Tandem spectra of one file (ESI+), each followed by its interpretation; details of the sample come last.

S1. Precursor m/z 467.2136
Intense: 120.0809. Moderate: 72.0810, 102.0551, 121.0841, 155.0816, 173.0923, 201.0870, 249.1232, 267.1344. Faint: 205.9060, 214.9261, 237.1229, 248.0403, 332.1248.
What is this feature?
Tentative composition C21H31N4O8+. Estimated probability 0.77. Retention 1.6 min.
Peaks:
- 72.0810 C4H10N+
- 102.0551 C4H8NO2+
- 120.0809 C8H10N+
- 155.0816 C7H11N2O2+
- 173.0923 C7H13N2O3+
- 201.0870 C8H13N2O4+
- 249.1232 C13H17N2O3+
- 267.1344 C13H19N2O4+
Possible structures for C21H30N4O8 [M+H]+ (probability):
- CC(N)C(=O)NC(CCC(=O)O)C(=O)NC(C(=O)NC(Cc1ccccc1)C(=O)O)C(C)O 0.09
- CC(N)C(=O)NC(CCC(=O)O)C(=O)NC(Cc1ccccc1)C(=O)NC(C(=O)O)C(C)O (in silico) 0.03
- other 0.88

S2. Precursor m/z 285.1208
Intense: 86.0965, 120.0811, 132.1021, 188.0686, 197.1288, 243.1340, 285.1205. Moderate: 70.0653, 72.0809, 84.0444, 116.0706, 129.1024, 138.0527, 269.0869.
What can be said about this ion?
Ion C14H18N2NaO3+, likely [M+Na]+ of C14H18N2O3; structure open. This scan alone may not settle the call. Estimated probability 0.71. Retention 2.4 min.
Peaks:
- 70.0653 C4H8N+
- 72.0809 C4H10N+
- 84.0444 C4H6NO+
- 86.0965 C5H12N+
- 116.0706 C5H10NO2+
- 120.0811 C8H10N+
- 129.1024 C6H13N2O+
- 132.1021 C6H14NO2+
- 138.0527 C5H9NNaO2+
- 188.0686 C9H11NNaO2+
- 197.1288 C10H17N2O2+
- 285.1205 C14H18N2NaO3+ precursor

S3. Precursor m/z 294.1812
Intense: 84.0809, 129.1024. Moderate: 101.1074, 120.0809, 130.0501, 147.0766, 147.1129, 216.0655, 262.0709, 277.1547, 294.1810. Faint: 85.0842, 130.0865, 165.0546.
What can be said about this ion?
[M+H]+ of C15H23N3O3; a weak lead is Lysylphenylalanine, NCCCCC(N)C(=O)NC(Cc1ccccc1)C(=O)O or something close to it. Class: Carboxylic acids and derivatives. Estimated probability 0.52. Retention 0.4 min.
Peaks:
- 84.0809 C5H10N+
- 101.1074 C5H13N2+
- 120.0809 C8H10N+
- 129.1024 C6H13N2O+
- 130.0501 C5H8NO3+
- 130.0865 C6H12NO2+
- 147.0766 C5H11N2O3+
- 147.1129 C6H15N2O2+
- 165.0546 C9H9O3+
- 277.1547 C15H21N2O3+
- 294.1810 C15H24N3O3+ precursor
Possible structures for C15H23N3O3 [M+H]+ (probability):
- Lysylphenylalanine, NCCCCC(N)C(=O)NC(Cc1ccccc1)C(=O)O 0.40
- phenylalanyllysine, NCCCCC(NC(=O)C(N)Cc1ccccc1)C(=O)O 0.14
- other 0.46

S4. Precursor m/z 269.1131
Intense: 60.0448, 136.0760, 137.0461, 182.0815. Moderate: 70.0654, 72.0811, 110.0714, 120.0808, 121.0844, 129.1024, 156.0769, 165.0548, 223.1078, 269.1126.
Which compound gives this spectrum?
[M+H]+ of C12H16N2O5; a weak lead is Ser-Tyr, NC(CO)C(=O)NC(Cc1ccc(O)cc1)C(=O)O or something close to it. Class: Carboxylic acids and derivatives. Estimated probability 0.54. Retention 0.5 min.
Peaks:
- 60.0448 C2H6NO+
- 70.0654 C4H8N+
- 72.0811 C4H10N+
- 120.0808 C8H10N+
- 129.1024 C6H13N2O+
- 136.0760 C8H10NO+
- 165.0548 C9H9O3+
- 182.0815 C9H12NO3+
- 223.1078 C11H15N2O3+
- 269.1126 C12H17N2O5+ precursor
Possible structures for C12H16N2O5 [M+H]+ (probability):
- Ser-Tyr, NC(CO)C(=O)NC(Cc1ccc(O)cc1)C(=O)O 0.54
- other 0.46

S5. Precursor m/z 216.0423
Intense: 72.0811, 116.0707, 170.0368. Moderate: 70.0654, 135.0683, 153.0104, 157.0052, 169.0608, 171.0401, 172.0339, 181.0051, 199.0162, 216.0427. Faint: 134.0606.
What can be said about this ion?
Tentatively 3-Chlorotyrosine, NC(Cc1ccc(O)c(Cl)c1)C(=O)O (C9H10ClNO3, [M+H]+). Class: Carboxylic acids and derivatives. Estimated probability 0.68. Retention 0.6 min.
Peaks:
- 70.0654 C4H8N+
- 116.0707 C5H10NO2+
- 134.0606 C8H8NO+
- 153.0104 C8H6ClO+
- 157.0052 C7H6ClO2+
- 170.0368 C8H9ClNO+
- 181.0051 C9H6ClO2+
- 199.0162 C9H8ClO3+
- 216.0427 C9H11ClNO3+ precursor
Possible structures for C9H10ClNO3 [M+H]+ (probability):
- 3-Chlorotyrosine, NC(Cc1ccc(O)c(Cl)c1)C(=O)O 0.68
- other 0.32

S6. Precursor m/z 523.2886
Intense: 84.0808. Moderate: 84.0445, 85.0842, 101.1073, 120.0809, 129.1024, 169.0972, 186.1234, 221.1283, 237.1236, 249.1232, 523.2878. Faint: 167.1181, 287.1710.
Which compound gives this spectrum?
Tentative composition C24H39N6O7+. Estimated probability 0.70. Retention 0.7 min.
Peaks:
- 84.0445 C4H6NO+
- 84.0808 C5H10N+
- 101.1073 C5H13N2+
- 120.0809 C8H10N+
- 129.1024 C6H13N2O+
- 169.0972 C8H13N2O2+
- 186.1234 C8H16N3O2+
- 221.1283 C12H17N2O2+
- 237.1236 C12H17N2O3+
- 249.1232 C13H17N2O3+
- 523.2878 C24H39N6O7+ precursor

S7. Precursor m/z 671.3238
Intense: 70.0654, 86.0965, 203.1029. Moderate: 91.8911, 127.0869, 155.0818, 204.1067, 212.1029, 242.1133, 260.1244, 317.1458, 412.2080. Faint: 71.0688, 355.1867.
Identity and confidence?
By mass alone: 155.0818 C7H11N2O2+, 127.0869 C6H11N2O+, 86.0965 C5H12N+, 70.0654 C4H8N+. Commonly read as 86.0965 (leucine or isoleucine immonium), 70.0654 (proline immonium), though other structures fit. Retention 3.2 min.

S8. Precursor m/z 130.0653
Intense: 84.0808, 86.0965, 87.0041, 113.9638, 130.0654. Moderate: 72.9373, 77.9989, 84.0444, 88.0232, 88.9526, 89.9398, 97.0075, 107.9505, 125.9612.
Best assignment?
Tentative composition C9H8N+. This ion alone may not settle the call. Much of the strong signal is not assigned to this ion. Retention 1.1 min.

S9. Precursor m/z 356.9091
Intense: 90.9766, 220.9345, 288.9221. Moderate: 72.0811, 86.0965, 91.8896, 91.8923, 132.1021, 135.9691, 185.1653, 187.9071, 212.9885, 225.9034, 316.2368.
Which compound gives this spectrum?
By mass alone: 132.1021 C6H14NO2+, 86.0965 C5H12N+, 72.0811 C4H10N+. Retention 3.2 min.

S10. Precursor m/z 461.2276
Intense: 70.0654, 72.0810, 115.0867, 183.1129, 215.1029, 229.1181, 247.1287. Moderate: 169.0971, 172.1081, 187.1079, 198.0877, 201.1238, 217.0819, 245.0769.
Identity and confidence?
Ranked ion formulas (unconfirmed): C24H33N2O7+ 0.44. By mass alone: 172.1081 C7H14N3O2+, 169.0971 C8H13N2O2+, 115.0867 C5H11N2O+, 72.0810 C4H10N+, 70.0654 C4H8N+. Commonly read as 70.0654 (proline immonium), though other structures fit. Retention 1.0 min.

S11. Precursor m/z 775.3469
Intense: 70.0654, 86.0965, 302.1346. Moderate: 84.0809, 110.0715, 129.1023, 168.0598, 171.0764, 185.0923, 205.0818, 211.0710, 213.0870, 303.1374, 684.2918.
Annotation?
Ion C31H51N8O15+, likely [M+H]+ of C31H50N8O15; structure open. Estimated probability 0.76. Retention 2.2 min.
Peaks:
- 70.0654 C4H8N+
- 84.0809 C5H10N+
- 86.0965 C5H12N+
- 110.0715 C5H8N3+
- 129.1023 C6H13N2O+
- 171.0764 C7H11N2O3+
- 185.0923 C8H13N2O3+
- 205.0818 C7H13N2O5+
- 211.0710 C9H11N2O4+
- 213.0870 C9H13N2O4+
- 302.1346 C12H20N3O6+

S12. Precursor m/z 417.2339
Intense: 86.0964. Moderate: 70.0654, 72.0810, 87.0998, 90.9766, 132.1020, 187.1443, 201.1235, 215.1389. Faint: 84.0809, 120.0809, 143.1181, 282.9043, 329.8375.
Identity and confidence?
Ion C18H33N4O7+, likely [M+H]+ of C18H32N4O7; structure open. Class: Polypeptides. This scan alone may not settle the call. Estimated probability 0.88. Retention 2.7 min.
Peaks:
- 70.0654 C4H8N+
- 72.0810 C4H10N+
- 84.0809 C5H10N+
- 86.0964 C5H12N+
- 120.0809 C8H10N+
- 132.1020 C6H14NO2+
- 143.1181 C7H15N2O+
- 187.1443 C9H19N2O2+
- 201.1235 C9H17N2O3+
- 215.1389 C10H19N2O3+

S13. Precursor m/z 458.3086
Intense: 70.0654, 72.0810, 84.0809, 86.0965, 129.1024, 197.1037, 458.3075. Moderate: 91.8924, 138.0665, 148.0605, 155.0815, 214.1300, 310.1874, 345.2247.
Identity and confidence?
Ion C20H40N7O5+, likely [M+H]+ of C20H39N7O5; structure open. Estimated probability 0.83. Retention 2.2 min.
Peaks:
- 70.0654 C4H8N+
- 72.0810 C4H10N+
- 84.0809 C5H10N+
- 86.0965 C5H12N+
- 129.1024 C6H13N2O+
- 138.0665 C6H8N3O+
- 148.0605 C5H10NO4+
- 155.0815 C7H11N2O2+
- 197.1037 C8H13N4O2+
- 214.1300 C8H16N5O2+
- 310.1874 C14H24N5O3+
- 345.2247 C14H29N6O4+
- 458.3075 C20H40N7O5+ precursor

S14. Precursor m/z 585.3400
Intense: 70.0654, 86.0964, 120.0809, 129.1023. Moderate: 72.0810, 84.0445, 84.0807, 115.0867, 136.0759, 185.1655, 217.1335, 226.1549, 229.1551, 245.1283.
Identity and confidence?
Ranked ion formulas (unconfirmed): C30H45N6O6+ 0.10. By mass alone: 136.0759 C8H10NO+, 129.1023 C6H13N2O+, 120.0809 C8H10N+, 115.0867 C5H11N2O+, 86.0964 C5H12N+, 84.0807 C5H10N+, 84.0445 C4H6NO+, 72.0810 C4H10N+, 70.0654 C4H8N+. Commonly read as 120.0809 (phenylalanine immonium), 86.0964 (leucine or isoleucine immonium), 84.0807 (lysine or pipecolate immonium), though other structures fit. Retention 2.6 min.

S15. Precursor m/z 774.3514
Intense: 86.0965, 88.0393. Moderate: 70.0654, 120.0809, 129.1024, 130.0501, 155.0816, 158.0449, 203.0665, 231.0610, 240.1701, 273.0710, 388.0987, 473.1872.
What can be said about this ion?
By mass alone: 158.0449 C6H8NO4+, 155.0816 C7H11N2O2+, 130.0501 C5H8NO3+, 129.1024 C6H13N2O+, 120.0809 C8H10N+, 88.0393 C3H6NO2+, 86.0965 C5H12N+, 70.0654 C4H8N+. Commonly read as 86.0965 (leucine or isoleucine immonium), 70.0654 (proline immonium), though other structures fit. Retention 3.0 min.

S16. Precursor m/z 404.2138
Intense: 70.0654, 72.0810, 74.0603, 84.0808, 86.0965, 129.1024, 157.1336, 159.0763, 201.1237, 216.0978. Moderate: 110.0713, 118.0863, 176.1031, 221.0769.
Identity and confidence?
Tentative composition C16H30N5O7+. Estimated probability 0.78. Retention 0.5 min.
Peaks:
- 70.0654 C4H8N+
- 72.0810 C4H10N+
- 74.0603 C3H8NO+
- 84.0808 C5H10N+
- 86.0965 C5H12N+
- 110.0713 C5H8N3+
- 118.0863 C5H12NO2+
- 129.1024 C6H13N2O+
- 157.1336 C8H17N2O+
- 159.0763 C6H11N2O3+
- 176.1031 C6H14N3O3+
- 201.1237 C9H17N2O3+
- 216.0978 C8H14N3O4+
- 221.0769 C7H13N2O6+

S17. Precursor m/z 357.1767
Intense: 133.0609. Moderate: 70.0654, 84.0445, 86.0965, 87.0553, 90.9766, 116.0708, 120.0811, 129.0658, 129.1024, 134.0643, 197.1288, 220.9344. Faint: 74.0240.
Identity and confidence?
Ion C15H25N4O6+, likely [M+H]+ of C15H24N4O6; structure open. Estimated probability 0.85. Retention 1.3 min.
Peaks:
- 70.0654 C4H8N+
- 74.0240 C2H4NO2+
- 84.0445 C4H6NO+
- 86.0965 C5H12N+
- 87.0553 C3H7N2O+
- 116.0708 C5H10NO2+
- 120.0811 C8H10N+
- 129.0658 C5H9N2O2+
- 129.1024 C6H13N2O+
- 133.0609 C4H9N2O3+
- 197.1288 C10H17N2O2+
Possible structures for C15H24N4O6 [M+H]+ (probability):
- CC(C)CC(NC(=O)C1CCC(=O)N1)C(=O)NC(CC(N)=O)C(=O)O (in silico) 0.06
- CCC(C)C(NC(=O)C1CCC(=O)N1)C(=O)NC(CC(N)=O)C(=O)O (in silico) 0.05
- other 0.89

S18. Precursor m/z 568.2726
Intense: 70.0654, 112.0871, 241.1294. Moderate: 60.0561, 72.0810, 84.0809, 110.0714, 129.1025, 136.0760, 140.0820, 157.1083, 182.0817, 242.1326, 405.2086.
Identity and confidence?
Ion C24H38N7O9+, likely [M+H]+ of C24H37N7O9; structure open. Estimated probability 0.76. Retention 0.5 min.
Peaks:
- 70.0654 C4H8N+
- 72.0810 C4H10N+
- 84.0809 C5H10N+
- 110.0714 C5H8N3+
- 112.0871 C5H10N3+
- 129.1025 C6H13N2O+
- 136.0760 C8H10NO+
- 140.0820 C6H10N3O+
- 157.1083 C6H13N4O+
- 182.0817 C9H12NO3+
- 241.1294 C10H17N4O3+
- 405.2086 C15H29N6O7+
Possible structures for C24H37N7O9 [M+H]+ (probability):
- CC(O)C(NC(=O)C(CCC(=O)O)NC(=O)C(N)CCCNC(=N)N)C(=O)NC(Cc1ccc(O)cc1)C(=O)O (in silico) 0.09
- CC(O)C(NC(=O)C(Cc1ccc(O)cc1)NC(=O)C(CCC(=O)O)NC(=O)C(N)CCCNC(=N)N)C(=O)O (in silico) 0.05
- other 0.86

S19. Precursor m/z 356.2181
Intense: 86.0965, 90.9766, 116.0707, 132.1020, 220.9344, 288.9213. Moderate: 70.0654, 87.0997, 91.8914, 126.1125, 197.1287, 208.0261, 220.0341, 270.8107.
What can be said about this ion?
Composition C17H30N3O5+; not identified further. This scan alone may not settle the call. Estimated probability 0.97. Retention 3.1 min.
Peaks:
- 70.0654 C4H8N+
- 86.0965 C5H12N+
- 116.0707 C5H10NO2+
- 132.1020 C6H14NO2+
- 197.1287 C10H17N2O2+

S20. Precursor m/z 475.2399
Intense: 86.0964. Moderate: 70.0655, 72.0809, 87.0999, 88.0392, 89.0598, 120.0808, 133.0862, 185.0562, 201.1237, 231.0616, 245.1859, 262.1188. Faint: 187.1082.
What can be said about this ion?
Ion C20H35N4O9+, likely [M+H]+ of C20H34N4O9; structure open. Class: Polypeptides. This scan alone may not settle the call. Estimated probability 0.93. Retention 2.7 min.
Peaks:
- 70.0655 C4H8N+
- 72.0809 C4H10N+
- 86.0964 C5H12N+
- 88.0392 C3H6NO2+
- 89.0598 C4H9O2+
- 120.0808 C8H10N+
- 133.0862 C6H13O3+
- 185.0562 C7H9N2O4+
- 187.1082 C8H15N2O3+
- 201.1237 C9H17N2O3+
- 231.0616 C8H11N2O6+
- 245.1859 C12H25N2O3+

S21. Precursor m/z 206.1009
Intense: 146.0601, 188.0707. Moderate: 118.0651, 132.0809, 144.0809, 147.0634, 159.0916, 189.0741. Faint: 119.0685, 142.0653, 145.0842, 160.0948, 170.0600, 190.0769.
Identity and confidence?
Likely Tryptophan, NC(Cc1c[nH]c2ccccc12)C(=O)O (C11H12N2O2, [M+H]+). Class: Indoles and derivatives. The selected precursor is its M+1 isotope peak. Estimated probability 0.76. Retention 1.1 min.

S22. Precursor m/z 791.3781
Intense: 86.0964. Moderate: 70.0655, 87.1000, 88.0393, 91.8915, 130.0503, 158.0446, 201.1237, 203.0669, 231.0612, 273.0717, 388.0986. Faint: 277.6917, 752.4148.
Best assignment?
Tentative composition C32H55N8O15+. Estimated probability 0.65. Retention 3.0 min.
Peaks:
- 70.0655 C4H8N+
- 86.0964 C5H12N+
- 88.0393 C3H6NO2+
- 130.0503 C5H8NO3+
- 158.0446 C6H8NO4+
- 201.1237 C9H17N2O3+
- 231.0612 C8H11N2O6+
- 273.0717 C10H13N2O7+
- 388.0986 C14H18N3O10+

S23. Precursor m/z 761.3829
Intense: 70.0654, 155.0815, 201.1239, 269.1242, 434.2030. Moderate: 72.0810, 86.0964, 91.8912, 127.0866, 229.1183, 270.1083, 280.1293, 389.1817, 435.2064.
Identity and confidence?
Ion C35H53N8O11+, likely [M+H]+ of C35H52N8O11; structure open. Estimated probability 0.72. Retention 3.0 min.
Peaks:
- 70.0654 C4H8N+
- 72.0810 C4H10N+
- 86.0964 C5H12N+
- 127.0866 C6H11N2O+
- 155.0815 C7H11N2O2+
- 201.1239 C9H17N2O3+
- 229.1183 C10H17N2O4+
- 270.1083 C11H16N3O5+
- 280.1293 C13H18N3O4+

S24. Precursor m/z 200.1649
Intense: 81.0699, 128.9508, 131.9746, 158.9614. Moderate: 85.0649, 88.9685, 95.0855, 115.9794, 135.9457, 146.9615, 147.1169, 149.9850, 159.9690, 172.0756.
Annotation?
Tentative composition C11H22NO2+. The call may need more than this one scan. Much of the strong signal is not assigned to this ion. Retention 3.5 min.

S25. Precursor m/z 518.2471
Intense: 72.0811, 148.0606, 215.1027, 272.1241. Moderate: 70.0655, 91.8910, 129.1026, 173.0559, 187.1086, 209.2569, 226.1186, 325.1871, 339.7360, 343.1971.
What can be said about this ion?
By mass alone: 173.0559 C6H9N2O4+, 148.0606 C5H10NO4+, 129.1026 C6H13N2O+, 72.0811 C4H10N+, 70.0655 C4H8N+. Retention 0.9 min.

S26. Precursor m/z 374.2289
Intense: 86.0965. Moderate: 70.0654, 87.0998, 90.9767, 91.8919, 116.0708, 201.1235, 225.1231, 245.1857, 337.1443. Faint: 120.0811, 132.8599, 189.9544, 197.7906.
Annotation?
Tentative composition C17H32N3O6+. This scan alone may not settle the call. Estimated probability 0.73. Retention 3.0 min.
Peaks:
- 70.0654 C4H8N+
- 86.0965 C5H12N+
- 116.0708 C5H10NO2+
- 120.0811 C8H10N+
- 201.1235 C9H17N2O3+
- 225.1231 C11H17N2O3+
- 245.1857 C12H25N2O3+
Possible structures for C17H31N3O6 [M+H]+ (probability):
- Leu-Glu-Ile, CCC(C)C(NC(=O)C(CCC(=O)O)NC(=O)C(N)CC(C)C)C(=O)O 0.05
- Leu-Leu-Glu, CC(C)CC(N)C(=O)NC(CC(C)C)C(=O)NC(CCC(=O)O)C(=O)O 0.04
- Ile-Ile-Glu, CCC(C)C(N)C(=O)NC(C(=O)NC(CCC(=O)O)C(=O)O)C(C)CC 0.03
- other 0.88

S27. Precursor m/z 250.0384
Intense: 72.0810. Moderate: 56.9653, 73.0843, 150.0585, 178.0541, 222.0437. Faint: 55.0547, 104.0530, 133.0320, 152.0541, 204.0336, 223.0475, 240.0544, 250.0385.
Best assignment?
Ranked ion formulas (unconfirmed): C8H12NO6S+ 0.14. Precursor loses CO to 222.0437. By mass alone: 72.0810 C4H10N+. Retention 0.5 min.

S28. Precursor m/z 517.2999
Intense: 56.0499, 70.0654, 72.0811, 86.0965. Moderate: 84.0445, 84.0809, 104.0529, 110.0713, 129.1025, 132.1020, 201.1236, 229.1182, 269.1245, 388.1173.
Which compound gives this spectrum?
By mass alone: 132.1020 C6H14NO2+, 129.1025 C6H13N2O+, 110.0713 C5H8N3+, 86.0965 C5H12N+, 84.0809 C5H10N+, 84.0445 C4H6NO+, 72.0811 C4H10N+, 70.0654 C4H8N+, 56.0499 C3H6N+. Commonly read as 110.0713 (histidine immonium), 86.0965 (leucine or isoleucine immonium), 84.0809 (lysine or pipecolate immonium), though other structures fit. Retention 2.3 min.

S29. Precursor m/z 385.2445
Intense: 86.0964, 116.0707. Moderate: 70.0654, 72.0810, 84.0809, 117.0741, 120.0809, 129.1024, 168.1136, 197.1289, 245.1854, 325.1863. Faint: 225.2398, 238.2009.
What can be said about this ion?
Ion C18H33N4O5+, likely [M+H]+ of C18H32N4O5; structure open. Class: Polypeptides. This scan alone may not settle the call. Estimated probability 0.91. Retention 2.6 min.
Peaks:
- 70.0654 C4H8N+
- 72.0810 C4H10N+
- 84.0809 C5H10N+
- 86.0964 C5H12N+
- 116.0707 C5H10NO2+
- 120.0809 C8H10N+
- 129.1024 C6H13N2O+
- 168.1136 C8H14N3O+
- 197.1289 C10H17N2O2+
- 245.1854 C12H25N2O3+
- 325.1863 C15H25N4O4+
Possible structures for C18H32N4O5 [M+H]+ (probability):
- CC(C)CC(NC(=O)C1CCCN1C(=O)CNC(=O)C(N)C(C)C)C(=O)O (in silico) 0.04
- CCC(C)C(NC(=O)C1CCCN1C(=O)CNC(=O)C(N)C(C)C)C(=O)O (in silico) 0.03
- CCC(C)C(NC(=O)C1CCCN1C(=O)C(NC(=O)CN)C(C)C)C(=O)O (in silico) 0.03
- other 0.90

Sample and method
Organism or sample type: Homo sapiens
Acquired on: Q Exactive
Preparation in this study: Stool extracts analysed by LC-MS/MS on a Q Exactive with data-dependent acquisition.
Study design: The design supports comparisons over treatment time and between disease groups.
Sample metadata: material: feces; time: week 1; clinical group: ulcerative colitis
Study: Untargeted Metabolomics Samples UCSD
